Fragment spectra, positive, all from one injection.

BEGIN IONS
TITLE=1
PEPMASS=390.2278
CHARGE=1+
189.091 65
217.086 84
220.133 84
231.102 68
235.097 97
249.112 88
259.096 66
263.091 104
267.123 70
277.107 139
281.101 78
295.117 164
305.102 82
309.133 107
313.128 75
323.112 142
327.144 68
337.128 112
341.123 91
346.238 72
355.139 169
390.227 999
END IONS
Best ion formula, uncertain: C22H32NO5+. A better scan would help confirm this. RT = 322 s.
Peaks:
- 390.227 precursor
- 346.238 C21H32NO3+
- 277.107 C15H17O5+
- 267.123 C14H19O5+
- 263.091 C14H15O5+
- 259.096 C15H15O4+
- 249.112 C14H17O4+
- 235.097 C13H15O4+
- 231.102 C14H15O3+
- 220.133 C13H18NO2+
- 217.086 C13H13O3+
- 189.091 C12H13O2+

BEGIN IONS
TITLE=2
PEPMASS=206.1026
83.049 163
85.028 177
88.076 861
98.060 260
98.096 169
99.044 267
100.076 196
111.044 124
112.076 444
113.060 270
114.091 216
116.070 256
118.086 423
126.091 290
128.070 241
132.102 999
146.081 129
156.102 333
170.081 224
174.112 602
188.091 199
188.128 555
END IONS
Composition C8H16NO5+; not identified further. A better scan would help confirm this. RT = 38 s.
Peaks:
- 188.091 C8H14NO4+
- 170.081 C8H12NO3+
- 146.081 C6H12NO3+
- 132.102 C6H14NO2+
- 128.070 C6H10NO2+
- 126.091 C7H12NO+
- 118.086 C5H12NO2+
- 116.070 C5H10NO2+
- 114.091 C6H12NO+
- 113.060 C6H9O2+
- 112.076 C6H10NO+
- 111.044 C6H7O2+
- 100.076 C5H10NO+
- 99.044 C5H7O2+
- 98.096 C6H12N+
- 98.060 C5H8NO+
- 88.076 C4H10NO+
- 85.028 C4H5O2+
- 83.049 C5H7O+

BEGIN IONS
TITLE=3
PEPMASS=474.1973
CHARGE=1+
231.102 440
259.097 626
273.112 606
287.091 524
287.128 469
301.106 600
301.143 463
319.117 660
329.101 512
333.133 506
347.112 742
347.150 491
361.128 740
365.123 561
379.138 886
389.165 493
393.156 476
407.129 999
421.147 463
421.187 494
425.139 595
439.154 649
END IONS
Likely formula C21H28O11 ([M+NH4]+, ion C21H32NO11+). RT = 371 s.
Peaks:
- 379.138 C19H23O8+
- 365.123 C18H21O8+
- 361.128 C19H21O7+
- 347.150 C19H23O6+
- 347.112 C18H19O7+
- 333.133 C18H21O6+
- 329.101 C18H17O6+
- 301.143 C18H21O4+
- 259.097 C15H15O4+
- 231.102 C14H15O3+

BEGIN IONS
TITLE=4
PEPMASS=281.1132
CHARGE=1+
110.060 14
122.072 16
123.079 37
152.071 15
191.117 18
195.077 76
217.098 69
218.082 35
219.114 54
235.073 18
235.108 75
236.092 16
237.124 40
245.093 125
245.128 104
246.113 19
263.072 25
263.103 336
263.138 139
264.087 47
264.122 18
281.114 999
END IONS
Composition C13H17N2O5+; not identified further. A better scan would help confirm this. RT = 76 s.
Peaks:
- 281.114 precursor
- 264.087 C13H14NO5+
- 263.103 C13H15N2O4+
- 245.093 C13H13N2O3+
- 237.124 C12H17N2O3+
- 236.092 C12H14NO4+
- 235.108 C12H15N2O3+
- 218.082 C12H12NO3+
- 195.077 C9H11N2O3+
- 191.117 C11H15N2O+
- 152.071 C8H10NO2+
- 110.060 C6H8NO+

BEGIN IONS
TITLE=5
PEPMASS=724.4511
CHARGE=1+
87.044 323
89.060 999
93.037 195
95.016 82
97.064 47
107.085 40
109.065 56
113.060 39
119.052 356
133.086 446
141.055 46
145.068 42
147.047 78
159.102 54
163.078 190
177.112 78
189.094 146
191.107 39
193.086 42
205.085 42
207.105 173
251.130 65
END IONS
Small ions: 133.086 C6H13O3+, 109.065 C7H9O+, 89.060 C4H9O2+, 87.044 C4H7O2+. No formula scored well. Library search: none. RT = 389 s

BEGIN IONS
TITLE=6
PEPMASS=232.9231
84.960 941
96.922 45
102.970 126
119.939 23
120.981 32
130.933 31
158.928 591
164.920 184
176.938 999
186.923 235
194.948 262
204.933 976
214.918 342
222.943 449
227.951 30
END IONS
Likely inorganic or metal-containing ion. RT = 35 s

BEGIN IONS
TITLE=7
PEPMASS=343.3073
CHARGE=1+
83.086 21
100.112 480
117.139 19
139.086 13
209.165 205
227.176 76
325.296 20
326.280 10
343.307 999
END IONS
Tentatively N,N'-bis(6-aminohexyl)hexanediamide, NCCCCCCNC(=O)CCCCC(=O)NCCCCCCN or a related isomer (C18H38N4O2, [M+H]+). RT = 40 s.
Possible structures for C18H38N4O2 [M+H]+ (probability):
- N,N'-bis(6-aminohexyl)hexanediamide, NCCCCCCNC(=O)CCCCC(=O)NCCCCCCN 35%
- not listed 65%
Peaks:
- 343.307 precursor
- 325.296 C18H37N4O+
- 227.176 C12H23N2O2+
- 117.139 C6H17N2+
- 100.112 C6H14N+
- 83.086 C6H11+

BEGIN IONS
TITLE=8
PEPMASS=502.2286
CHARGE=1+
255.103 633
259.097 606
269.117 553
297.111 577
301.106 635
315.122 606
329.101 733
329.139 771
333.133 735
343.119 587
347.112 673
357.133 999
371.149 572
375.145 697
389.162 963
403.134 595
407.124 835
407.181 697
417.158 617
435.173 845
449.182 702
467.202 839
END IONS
Best ion formula, uncertain: C23H36NO11+. This ion alone may not settle the call. RT = 380 s

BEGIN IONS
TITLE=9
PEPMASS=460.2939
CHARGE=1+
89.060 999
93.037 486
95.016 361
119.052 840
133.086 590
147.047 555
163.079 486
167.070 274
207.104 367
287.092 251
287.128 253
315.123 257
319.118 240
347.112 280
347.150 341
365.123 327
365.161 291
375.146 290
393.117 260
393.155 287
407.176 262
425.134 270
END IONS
Small ions: 167.070 C9H11O3+, 133.086 C6H13O3+, 89.060 C4H9O2+. No formula scored well. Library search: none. RT = 352 s

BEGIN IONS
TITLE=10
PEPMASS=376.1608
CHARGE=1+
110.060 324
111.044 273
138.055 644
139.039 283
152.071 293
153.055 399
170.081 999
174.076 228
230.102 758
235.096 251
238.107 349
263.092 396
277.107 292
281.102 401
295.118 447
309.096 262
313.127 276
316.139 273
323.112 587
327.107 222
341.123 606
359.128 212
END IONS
Likely formula C16H25NO9 ([M+H]+, ion C16H26NO9+). RT = 233 s.
Peaks:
- 341.123 C16H21O8+
- 327.107 C15H19O8+
- 323.112 C16H19O7+
- 316.139 C14H22NO7+
- 309.096 C15H17O7+
- 295.118 C15H19O6+
- 281.102 C14H17O6+
- 277.107 C15H17O5+
- 263.092 C14H15O5+
- 238.107 C12H16NO4+
- 235.096 C13H15O4+
- 230.102 C10H16NO5+
- 174.076 C7H12NO4+
- 170.081 C8H12NO3+
- 153.055 C8H9O3+
- 152.071 C8H10NO2+
- 139.039 C7H7O3+
- 138.055 C7H8NO2+
- 111.044 C6H7O2+
- 110.060 C6H8NO+

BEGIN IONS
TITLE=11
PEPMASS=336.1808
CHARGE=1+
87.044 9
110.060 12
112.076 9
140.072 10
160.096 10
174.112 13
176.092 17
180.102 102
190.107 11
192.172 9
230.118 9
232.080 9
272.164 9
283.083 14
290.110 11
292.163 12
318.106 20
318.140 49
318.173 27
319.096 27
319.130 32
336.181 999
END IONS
Best ion formula, uncertain: C18H26NO5+. RT = 79 s

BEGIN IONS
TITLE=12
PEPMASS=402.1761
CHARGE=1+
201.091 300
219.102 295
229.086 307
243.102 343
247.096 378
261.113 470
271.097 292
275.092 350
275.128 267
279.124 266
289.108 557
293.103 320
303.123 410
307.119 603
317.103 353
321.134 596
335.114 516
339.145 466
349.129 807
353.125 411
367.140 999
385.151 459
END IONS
Likely formula C18H24O9 ([M+NH4]+, ion C18H28NO9+). RT = 285 s.
Peaks:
- 349.129 C18H21O7+
- 321.134 C17H21O6+
- 317.103 C17H17O6+
- 307.119 C16H19O6+
- 303.123 C17H19O5+
- 293.103 C15H17O6+
- 289.108 C16H17O5+
- 279.124 C15H19O5+
- 275.128 C16H19O4+
- 275.092 C15H15O5+
- 271.097 C16H15O4+
- 261.113 C15H17O4+
- 243.102 C15H15O3+
- 219.102 C13H15O3+
- 201.091 C13H13O2+

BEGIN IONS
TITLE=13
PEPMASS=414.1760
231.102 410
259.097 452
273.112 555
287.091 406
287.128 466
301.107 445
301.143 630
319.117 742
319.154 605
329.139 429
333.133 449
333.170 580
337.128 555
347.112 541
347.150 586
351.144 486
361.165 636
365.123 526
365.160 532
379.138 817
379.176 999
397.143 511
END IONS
Likely formula C19H24O9 ([M+NH4]+, ion C19H28NO9+). RT = 372 s.
Peaks:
- 379.138 C19H23O8+
- 365.123 C18H21O8+
- 351.144 C18H23O7+
- 347.112 C18H19O7+
- 337.128 C17H21O7+
- 333.133 C18H21O6+
- 319.154 C18H23O5+
- 319.117 C17H19O6+
- 301.143 C18H21O4+
- 301.107 C17H17O5+
- 287.128 C17H19O4+
- 287.091 C16H15O5+
- 273.112 C16H17O4+
- 231.102 C14H15O3+

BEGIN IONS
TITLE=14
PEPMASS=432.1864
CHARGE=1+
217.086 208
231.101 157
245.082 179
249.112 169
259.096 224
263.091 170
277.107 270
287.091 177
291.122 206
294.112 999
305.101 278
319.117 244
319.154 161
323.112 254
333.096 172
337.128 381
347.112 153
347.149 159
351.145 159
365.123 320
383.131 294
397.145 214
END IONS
Likely formula C19H26O10 ([M+NH4]+, ion C19H30NO10+). RT = 377 s.
Peaks:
- 365.123 C18H21O8+
- 351.145 C18H23O7+
- 347.112 C18H19O7+
- 337.128 C17H21O7+
- 333.096 C17H17O7+
- 323.112 C16H19O7+
- 319.154 C18H23O5+
- 319.117 C17H19O6+
- 305.101 C16H17O6+
- 291.122 C16H19O5+
- 287.091 C16H15O5+
- 249.112 C14H17O4+
- 231.101 C14H15O3+
- 217.086 C13H13O3+

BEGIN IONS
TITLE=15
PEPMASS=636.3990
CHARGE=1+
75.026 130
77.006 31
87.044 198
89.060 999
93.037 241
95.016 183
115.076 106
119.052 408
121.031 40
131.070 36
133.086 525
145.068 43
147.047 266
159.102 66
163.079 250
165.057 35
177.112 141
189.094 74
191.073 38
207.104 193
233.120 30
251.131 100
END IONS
Small ions: 159.102 C8H15O3+, 133.086 C6H13O3+, 115.076 C6H11O2+, 89.060 C4H9O2+, 87.044 C4H7O2+. No formula scored well. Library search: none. RT = 378 s

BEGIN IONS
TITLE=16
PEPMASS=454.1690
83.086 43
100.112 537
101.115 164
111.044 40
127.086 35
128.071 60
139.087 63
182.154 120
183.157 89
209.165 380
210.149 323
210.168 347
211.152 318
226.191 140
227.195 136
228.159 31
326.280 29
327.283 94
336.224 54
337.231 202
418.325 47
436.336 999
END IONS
Small ions: 139.087 C7H11N2O+, 128.071 C6H10NO2+, 100.112 C6H14N+. No formula scored well. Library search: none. RT = 283 s

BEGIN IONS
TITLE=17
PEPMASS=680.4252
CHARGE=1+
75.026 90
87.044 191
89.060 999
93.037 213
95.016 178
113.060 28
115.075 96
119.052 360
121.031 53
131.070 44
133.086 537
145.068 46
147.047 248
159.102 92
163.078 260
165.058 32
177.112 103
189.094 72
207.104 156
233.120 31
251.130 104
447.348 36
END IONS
Small ions: 159.102 C8H15O3+, 133.086 C6H13O3+, 115.075 C6H11O2+, 89.060 C4H9O2+, 87.044 C4H7O2+. No formula scored well. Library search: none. RT = 383 s

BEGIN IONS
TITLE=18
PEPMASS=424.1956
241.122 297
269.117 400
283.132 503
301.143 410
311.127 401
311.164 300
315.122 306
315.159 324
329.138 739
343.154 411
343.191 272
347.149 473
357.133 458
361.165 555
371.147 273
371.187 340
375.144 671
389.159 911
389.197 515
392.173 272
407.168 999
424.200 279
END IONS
Likely formula C21H26O8 ([M+NH4]+, ion C21H30NO8+). RT = 417 s.
Peaks:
- 424.200 precursor
- 389.159 C21H25O7+
- 375.144 C20H23O7+
- 361.165 C20H25O6+
- 357.133 C20H21O6+
- 347.149 C19H23O6+
- 343.154 C20H23O5+
- 329.138 C19H21O5+
- 315.159 C19H23O4+
- 315.122 C18H19O5+
- 311.164 C20H23O3+
- 311.127 C19H19O4+
- 301.143 C18H21O4+
- 283.132 C18H19O3+
- 241.122 C16H17O2+

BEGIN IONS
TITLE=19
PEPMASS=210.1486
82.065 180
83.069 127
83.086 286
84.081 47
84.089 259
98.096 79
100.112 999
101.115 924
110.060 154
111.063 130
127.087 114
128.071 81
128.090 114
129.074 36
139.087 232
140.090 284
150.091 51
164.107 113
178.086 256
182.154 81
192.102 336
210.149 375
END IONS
Best ion formula, uncertain: C12H20NO2+. RT = 175 s

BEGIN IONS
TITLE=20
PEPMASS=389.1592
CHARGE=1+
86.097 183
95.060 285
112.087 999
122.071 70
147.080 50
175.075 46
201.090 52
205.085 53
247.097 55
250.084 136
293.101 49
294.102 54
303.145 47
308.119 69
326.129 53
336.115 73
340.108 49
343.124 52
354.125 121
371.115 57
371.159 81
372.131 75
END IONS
Small ions: 122.071 C6H8N3+, 112.087 C5H10N3+, 95.060 C5H7N2+, 86.097 C5H12N+. No formula scored well. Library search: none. RT = 231 s

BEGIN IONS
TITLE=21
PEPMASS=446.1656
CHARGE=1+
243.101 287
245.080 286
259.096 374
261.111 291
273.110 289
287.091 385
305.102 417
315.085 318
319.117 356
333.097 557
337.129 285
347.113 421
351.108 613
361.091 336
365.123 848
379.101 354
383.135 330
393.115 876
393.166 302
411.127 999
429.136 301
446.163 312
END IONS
Best ion formula, uncertain: C19H28NO11+. RT = 224 s.
Peaks:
- 446.163 precursor
- 383.135 C18H23O9+
- 379.101 C18H19O9+
- 365.123 C18H21O8+
- 361.091 C18H17O8+
- 351.108 C17H19O8+
- 347.113 C18H19O7+
- 337.129 C17H21O7+
- 333.097 C17H17O7+
- 319.117 C17H19O6+
- 305.102 C16H17O6+
- 287.091 C16H15O5+
- 261.111 C15H17O4+
- 245.080 C14H13O4+
- 243.101 C15H15O3+

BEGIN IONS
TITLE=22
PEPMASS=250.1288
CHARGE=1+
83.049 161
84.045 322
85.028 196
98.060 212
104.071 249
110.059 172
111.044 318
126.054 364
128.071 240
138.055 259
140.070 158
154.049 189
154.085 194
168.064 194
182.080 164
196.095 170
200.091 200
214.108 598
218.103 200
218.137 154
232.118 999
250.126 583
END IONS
Best ion formula, uncertain: C10H20NO6+. RT = 52 s.
Possible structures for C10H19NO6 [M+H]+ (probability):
- CCCC(=O)NC1C(O)OC(CO)C(O)C1O 19%
- CC(C)C(=O)NC(C=O)C(O)C(O)C(O)CO 5%
- CC(C)C(=O)NC1C(O)OC(CO)C(O)C1O (in silico) 3%
- not listed 73%
Peaks:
- 250.126 precursor
- 232.118 C10H18NO5+
- 214.108 C10H16NO4+
- 200.091 C9H14NO4+
- 154.049 C7H8NO3+
- 140.070 C7H10NO2+
- 138.055 C7H8NO2+
- 128.071 C6H10NO2+
- 126.054 C6H8NO2+
- 111.044 C6H7O2+
- 110.059 C6H8NO+
- 104.071 C4H10NO2+
- 98.060 C5H8NO+
- 85.028 C4H5O2+
- 84.045 C4H6NO+
- 83.049 C5H7O+

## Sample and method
Source given for the study: environmental samples
Mass spectrometer: Q Exactive
Sample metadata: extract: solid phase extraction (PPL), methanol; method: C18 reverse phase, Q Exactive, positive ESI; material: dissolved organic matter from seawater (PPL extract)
Dataset: Lab ETNP 2017 and 2018
